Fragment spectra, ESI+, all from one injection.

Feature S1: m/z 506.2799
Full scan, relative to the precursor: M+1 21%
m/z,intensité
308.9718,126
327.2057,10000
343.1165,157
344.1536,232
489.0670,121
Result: Candidate ion formulas, none certain: C33H36N3O2+ (score 0.31, explains 77%). Retention 2010 s. CE 35.

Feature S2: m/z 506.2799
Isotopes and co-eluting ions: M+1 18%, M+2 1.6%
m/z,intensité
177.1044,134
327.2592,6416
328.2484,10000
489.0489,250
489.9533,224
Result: Candidate ion formulas, none certain: C24H46NO6P2+ (score 0.22, explains 86%). Retention 2015 s. CE 35.

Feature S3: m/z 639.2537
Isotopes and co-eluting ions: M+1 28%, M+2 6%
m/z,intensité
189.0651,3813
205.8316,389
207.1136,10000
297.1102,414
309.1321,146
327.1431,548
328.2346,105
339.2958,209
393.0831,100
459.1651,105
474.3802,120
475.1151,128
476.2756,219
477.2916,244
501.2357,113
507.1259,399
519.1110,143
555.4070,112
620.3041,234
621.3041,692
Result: Candidate ion formulas, none certain: C25H43N4O13S+ (score 0.38, explains 74%). Retention 2037 s. CE 35.

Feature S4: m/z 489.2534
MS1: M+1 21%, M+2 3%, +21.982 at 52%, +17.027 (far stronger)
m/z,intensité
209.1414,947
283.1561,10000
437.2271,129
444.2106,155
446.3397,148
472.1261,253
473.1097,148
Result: Candidate ion formulas, none certain: C33H33N2O2+ (score 0.47, explains 67%). Retention 2025 s. CE 35.

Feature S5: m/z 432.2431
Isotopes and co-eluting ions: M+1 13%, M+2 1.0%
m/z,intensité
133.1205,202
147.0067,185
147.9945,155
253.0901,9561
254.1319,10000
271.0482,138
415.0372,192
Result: Candidate ion formulas, none certain: C20H39N3O3PS+ (score 0.31, explains 90%). Retention 2070 s. CE 35.

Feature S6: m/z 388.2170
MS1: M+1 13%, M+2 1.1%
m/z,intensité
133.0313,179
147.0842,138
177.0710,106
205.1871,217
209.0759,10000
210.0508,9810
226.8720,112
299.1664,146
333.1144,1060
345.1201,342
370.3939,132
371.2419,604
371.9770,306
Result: Candidate ion formulas, none certain: C18H35N3O2PS+ (score 0.21, explains 65%). Retention 1953 s. CE 35.

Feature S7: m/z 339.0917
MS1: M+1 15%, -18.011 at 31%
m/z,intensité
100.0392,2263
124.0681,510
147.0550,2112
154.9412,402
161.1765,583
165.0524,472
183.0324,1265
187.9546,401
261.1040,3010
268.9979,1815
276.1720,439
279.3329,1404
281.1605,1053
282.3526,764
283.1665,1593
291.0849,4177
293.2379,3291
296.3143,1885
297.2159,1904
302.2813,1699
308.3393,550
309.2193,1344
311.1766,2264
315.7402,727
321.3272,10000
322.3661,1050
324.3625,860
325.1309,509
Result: Unknown. Retention 2074 s. CE 35.

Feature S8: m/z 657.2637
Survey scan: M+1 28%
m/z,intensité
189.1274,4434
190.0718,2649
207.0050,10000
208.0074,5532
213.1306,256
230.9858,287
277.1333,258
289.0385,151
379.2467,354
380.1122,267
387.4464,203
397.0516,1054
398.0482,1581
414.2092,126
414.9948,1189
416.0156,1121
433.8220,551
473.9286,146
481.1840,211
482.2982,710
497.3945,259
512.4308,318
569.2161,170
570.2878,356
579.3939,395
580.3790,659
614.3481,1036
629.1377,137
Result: No annotation. Retention 2052 s. CE 35.

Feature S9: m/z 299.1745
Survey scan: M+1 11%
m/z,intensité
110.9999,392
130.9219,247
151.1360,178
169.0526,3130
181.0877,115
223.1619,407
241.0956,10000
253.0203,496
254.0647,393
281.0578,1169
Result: No annotation. Retention 1998 s. CE 35.

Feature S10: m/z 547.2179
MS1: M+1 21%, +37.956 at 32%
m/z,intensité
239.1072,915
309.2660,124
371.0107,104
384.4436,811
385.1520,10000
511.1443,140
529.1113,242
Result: Candidate ion formulas, none certain: C20H41N2O11P2+ (score 0.08, explains 68%). Retention 1881 s. CE 35.

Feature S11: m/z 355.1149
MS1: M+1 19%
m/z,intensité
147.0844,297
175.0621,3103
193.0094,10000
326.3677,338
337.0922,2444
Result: Tentative composition C18H20NaO6+. A better scan would help confirm this. Retention 1987 s. CE 35.

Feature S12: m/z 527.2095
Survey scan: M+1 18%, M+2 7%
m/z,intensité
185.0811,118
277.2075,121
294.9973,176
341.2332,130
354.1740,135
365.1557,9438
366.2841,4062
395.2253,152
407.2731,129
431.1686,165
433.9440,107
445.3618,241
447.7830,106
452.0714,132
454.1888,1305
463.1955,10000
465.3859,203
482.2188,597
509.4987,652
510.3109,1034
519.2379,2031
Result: Mass differences fit CH2O2 + H2O to 463.1955, C6H10O5 to 365.1557. Retention 2022 s. CE 35.

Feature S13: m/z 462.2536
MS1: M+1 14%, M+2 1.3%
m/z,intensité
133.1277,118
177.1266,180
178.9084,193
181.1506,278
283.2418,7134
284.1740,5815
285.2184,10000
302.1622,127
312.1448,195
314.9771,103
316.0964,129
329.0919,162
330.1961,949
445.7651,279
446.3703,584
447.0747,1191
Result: No annotation. Retention 1931 s. CE 35.

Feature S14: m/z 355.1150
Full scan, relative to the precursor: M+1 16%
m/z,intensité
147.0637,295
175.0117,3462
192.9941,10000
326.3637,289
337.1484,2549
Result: Tentative composition C18H20NaO6+. A better scan would help confirm this. Some main peaks are unassigned, so the spectrum may be mixed. Retention 1982 s. CE 35.

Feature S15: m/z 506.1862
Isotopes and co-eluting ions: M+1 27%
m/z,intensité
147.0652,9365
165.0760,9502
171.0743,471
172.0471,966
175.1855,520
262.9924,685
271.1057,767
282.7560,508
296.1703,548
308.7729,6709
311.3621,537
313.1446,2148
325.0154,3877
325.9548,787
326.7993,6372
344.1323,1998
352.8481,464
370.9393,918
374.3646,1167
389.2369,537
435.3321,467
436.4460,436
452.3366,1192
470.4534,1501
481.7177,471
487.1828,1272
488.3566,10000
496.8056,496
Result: Tentative composition C21H32NO13+. Some main peaks are unassigned, so the spectrum may be mixed. Retention 1883 s. CE 35.

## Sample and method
Listed for the study as a whole: Petroselinum crispum, blank sample
MS platform: LTQ-FT (Thermo Fisher Scientific)
Sample metadata: tissue: shoot; treatment: greenhouse grown, 15N labeled; organism: Petroselinum crispum; cultivar: Paramount
Data set: LC-MS analysis of parsley
